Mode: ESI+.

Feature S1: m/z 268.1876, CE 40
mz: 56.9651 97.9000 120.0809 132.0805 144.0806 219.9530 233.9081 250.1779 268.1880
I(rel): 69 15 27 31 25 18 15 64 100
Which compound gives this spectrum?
Losses from the precursor: H2O to 250.1779. Eluted at 11.4 min.

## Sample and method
Source: Canis lupus familiaris
MS platform: Thermo Q Exactive Orbitrap
Material: serum
Run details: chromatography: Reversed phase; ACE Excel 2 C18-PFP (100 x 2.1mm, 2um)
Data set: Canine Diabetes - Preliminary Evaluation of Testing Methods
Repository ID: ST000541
